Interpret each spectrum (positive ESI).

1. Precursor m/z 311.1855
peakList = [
    (111.0439,4,"C6H7O2+"),
    (153.0544,9,"C8H9O3+"),
    (181.0493,5,"C9H9O4+"),
    (181.1220,3),
    (191.1064,5,"C12H15O2+"),
    (209.1170,100,"C12H17O3+"),
    (237.1118,72,"C13H17O4+ (C4H10O lost)"),
    (255.1223,13,"C13H19O5+ (C4H8 lost)"),
    (293.1743,6,"C17H25O4+ (H2O lost)"),
    (311.1848,4,"C17H27O5+ (precursor)")
]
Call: Ion formula probably C17H27O5+. Elutes at 10.6 min.

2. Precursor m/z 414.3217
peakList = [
    (85.1014,6,"C6H13+"),
    (89.0598,19),
    (93.0700,4,"C7H9+"),
    (115.0390,6,"C5H7O3+"),
    (119.0856,4,"C9H11+"),
    (121.0649,27,"C8H9O+"),
    (123.0441,3),
    (133.0860,10),
    (137.0961,4,"C9H13O+"),
    (147.0804,2),
    (149.0961,2),
    (151.0391,41,"C8H7O3+"),
    (153.0914,2),
    (165.0912,19,"C10H13O2+"),
    (177.1126,3),
    (179.1068,22,"C11H15O2+"),
    (183.0654,33,"C9H11O4+"),
    (207.1017,59,"C12H15O3+"),
    (209.1185,5),
    (209.1537,27,"C13H21O2+"),
    (238.1160,3),
    (239.1281,100),
    (267.1227,6),
    (271.1542,31,"C14H23O5+"),
    (291.2312,3),
    (313.1916,5),
    (323.1856,9),
    (397.2960,6,"C23H41O5+ (NH3 lost)")
]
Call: Ion C23H44NO5+, likely [M+NH4]+ of C23H40O5; structure open. Elutes at 10.6 min.

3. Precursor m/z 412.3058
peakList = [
    (95.0857,2),
    (109.1013,3),
    (153.0551,2),
    (155.1433,2),
    (181.0498,3),
    (209.1173,46,"C12H17O3+"),
    (237.1124,85),
    (255.1228,30,"C13H19O5+"),
    (261.1853,10),
    (293.1749,26),
    (311.1855,100,"C17H27O5+"),
    (363.2544,3)
]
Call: Ion C23H42NO5+, likely [M+NH4]+ of C23H38O5; structure open. Elutes at 10.7 min.

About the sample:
Source given for the study: Ocean Environmental Samples
Acquired on: Q Exactive
This injection: method: Q Exactive LC-MS
Project: 220420 PlumesBlooms EnvMetabOrbi
Keywords: Ocean
MassIVE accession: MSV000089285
